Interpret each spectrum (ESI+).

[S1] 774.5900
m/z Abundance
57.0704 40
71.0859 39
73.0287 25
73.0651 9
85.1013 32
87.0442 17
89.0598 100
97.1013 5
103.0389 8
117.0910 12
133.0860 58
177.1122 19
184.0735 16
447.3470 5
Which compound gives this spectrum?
Likely formula C39H80O13 ([M+NH4]+, ion C39H84NO13+). RT = 4.9 min.
Peaks:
  m/z 184.0735 C9H12O4+•
  m/z 177.1122 C8H17O4+
  m/z 133.0860 C6H13O3+
  m/z 117.0910 C6H13O2+
  m/z 103.0389 C4H7O3+
  m/z 97.1013 C7H13+
  m/z 89.0598 C4H9O2+
  m/z 87.0442 C4H7O2+
  m/z 85.1013 C6H13+
  m/z 73.0651 C4H9O+
  m/z 73.0287 C3H5O2+
  m/z 71.0859 C5H11+
  m/z 57.0704 C4H9+
Chance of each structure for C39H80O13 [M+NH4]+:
  CCCCCCCCCCCCCCCOCCOCCOCCOCCOCCOCCOCCOCCOCCOCCOCCOCCO, p=8%
  CCCCCCCCCCCCCOCC(C)OCC(C)OCCOCCOCCOCCOCCOCCOCCOCCOCCOCCO (in silico), p=3%
  CCCCCCCCCCCCOCC(C)OCC(C)OCC(C)OCCOCCOCCOCCOCCOCCOCCOCCOCCO (in silico), p=3%
  none of these, p=86%

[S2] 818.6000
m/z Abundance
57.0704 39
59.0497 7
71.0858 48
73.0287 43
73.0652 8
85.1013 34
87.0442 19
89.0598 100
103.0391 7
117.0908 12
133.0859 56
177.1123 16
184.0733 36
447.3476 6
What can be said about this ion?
Small ions: 133.0859 C6H13O3+, 103.0391 C4H7O3+, 89.0598 C4H9O2+, 87.0442 C4H7O2+, 85.1013 C6H13+, 73.0652 C4H9O+, 73.0287 C3H5O2+, 71.0858 C5H11+, 59.0497 C3H7O+, 57.0704 C4H9+. Possible markers: 133.0859 (polyethylene glycol unit), 89.0598 (polyethylene glycol unit). RT = 4.9 min

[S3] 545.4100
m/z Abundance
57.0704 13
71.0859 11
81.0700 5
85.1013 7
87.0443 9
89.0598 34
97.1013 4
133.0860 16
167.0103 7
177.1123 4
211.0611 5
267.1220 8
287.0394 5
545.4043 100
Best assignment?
Small ions: 133.0860 C6H13O3+, 97.1013 C7H13+, 89.0598 C4H9O2+, 87.0443 C4H7O2+, 85.1013 C6H13+, 81.0700 C6H9+, 71.0859 C5H11+, 57.0704 C4H9+. Possible markers: 133.0860 (polyethylene glycol unit), 89.0598 (polyethylene glycol unit). RT = 4.9 min

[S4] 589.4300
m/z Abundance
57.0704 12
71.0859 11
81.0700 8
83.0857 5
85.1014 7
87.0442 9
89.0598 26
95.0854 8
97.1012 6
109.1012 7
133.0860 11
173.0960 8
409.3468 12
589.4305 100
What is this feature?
Tentative formulas, best first: C32H61O9+ 0.67. The first would be C32H60O9 as [M+H]+. If C32H61O9+: fragment formulas: 409.3468 C29H45O+, 173.0960 C12H13O+, 109.1012 C8H13+, 97.1012 C7H13+, 95.0854 C7H11+, 87.0442 C4H7O2+, 85.1014 C6H13+, 83.0857 C6H11+, 81.0700 C6H9+, 71.0859 C5H11+, 57.0704 C4H9+. RT = 4.9 min

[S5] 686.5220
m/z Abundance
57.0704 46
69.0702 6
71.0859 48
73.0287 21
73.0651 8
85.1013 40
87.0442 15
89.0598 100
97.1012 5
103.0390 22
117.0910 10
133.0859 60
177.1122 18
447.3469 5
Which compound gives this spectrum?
Small ions: 133.0859 C6H13O3+, 117.0910 C6H13O2+, 103.0390 C4H7O3+, 89.0598 C4H9O2+, 87.0442 C4H7O2+, 85.1013 C6H13+, 73.0651 C4H9O+, 73.0287 C3H5O2+, 71.0859 C5H11+, 69.0702 C5H9+, 57.0704 C4H9+. Possible markers: 133.0859 (polyethylene glycol unit), 89.0598 (polyethylene glycol unit). Tentative formulas, best first: C38H72NO9+ 0.15. RT = 4.9 min

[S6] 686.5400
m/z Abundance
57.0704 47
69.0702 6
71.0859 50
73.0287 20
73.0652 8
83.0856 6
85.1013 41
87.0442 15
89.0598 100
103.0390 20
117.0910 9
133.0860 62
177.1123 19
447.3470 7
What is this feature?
Tentatively CCCCCCCCCCCCCCCOCCOCCOCCOCCOCCOCCOCCOCCOCCOCCO or a related isomer (C35H72O11, [M+NH4]+). Likely class: Organooxygen compounds. RT = 4.9 min.
Peaks:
  m/z 177.1123 C8H17O4+
  m/z 133.0860 C6H13O3+
  m/z 117.0910 C6H13O2+
  m/z 103.0390 C4H7O3+
  m/z 89.0598 C4H9O2+
  m/z 87.0442 C4H7O2+
  m/z 85.1013 C6H13+
  m/z 83.0856 C6H11+
  m/z 73.0652 C4H9O+
  m/z 73.0287 C3H5O2+
  m/z 71.0859 C5H11+
  m/z 69.0702 C5H9+
  m/z 57.0704 C4H9+
Chance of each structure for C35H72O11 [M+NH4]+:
  CCCCCCCCCCCCCCCOCCOCCOCCOCCOCCOCCOCCOCCOCCOCCO, p=40%
  none of these, p=60%

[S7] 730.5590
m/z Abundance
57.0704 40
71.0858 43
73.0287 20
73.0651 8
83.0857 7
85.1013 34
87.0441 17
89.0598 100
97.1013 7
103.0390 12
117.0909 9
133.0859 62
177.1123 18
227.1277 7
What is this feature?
Small ions: 133.0859 C6H13O3+, 117.0909 C6H13O2+, 103.0390 C4H7O3+, 97.1013 C7H13+, 89.0598 C4H9O2+, 87.0441 C4H7O2+, 85.1013 C6H13+, 83.0857 C6H11+, 73.0651 C4H9O+, 73.0287 C3H5O2+, 71.0858 C5H11+, 57.0704 C4H9+. Possible markers: 133.0859 (polyethylene glycol unit), 89.0598 (polyethylene glycol unit). RT = 4.9 min

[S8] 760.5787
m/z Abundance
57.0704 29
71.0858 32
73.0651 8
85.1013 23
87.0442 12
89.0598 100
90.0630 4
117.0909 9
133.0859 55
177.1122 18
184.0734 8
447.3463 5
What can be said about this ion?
Tentatively CCCCCCCCCCCCCCOCCOCCOCCOCCOCCOCCOCCOCCOCCOCCOCCOCCO or a related isomer (C38H78O13, [M+NH4]+). Likely class: Organooxygen compounds. RT = 4.9 min.
Peaks:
  m/z 177.1122 C8H17O4+
  m/z 133.0859 C6H13O3+
  m/z 117.0909 C6H13O2+
  m/z 89.0598 C4H9O2+
  m/z 87.0442 C4H7O2+
  m/z 85.1013 C6H13+
  m/z 73.0651 C4H9O+
  m/z 71.0858 C5H11+
  m/z 57.0704 C4H9+
Chance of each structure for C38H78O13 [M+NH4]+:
  CCCCCCCCCCCCCCOCCOCCOCCOCCOCCOCCOCCOCCOCCOCCOCCOCCO, p=53%
  none of these, p=47%

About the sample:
Species: Homo sapiens
Instrument: Q Exactive
Study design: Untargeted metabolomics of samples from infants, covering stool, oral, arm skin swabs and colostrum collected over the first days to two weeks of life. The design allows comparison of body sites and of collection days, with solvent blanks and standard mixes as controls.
Material: oral cavity swab
Time: day 1
Extract: ethanol-water (9:1)
Method: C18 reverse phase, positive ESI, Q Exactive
Tags: SEED, untargeted metabolomics, fecal
Repository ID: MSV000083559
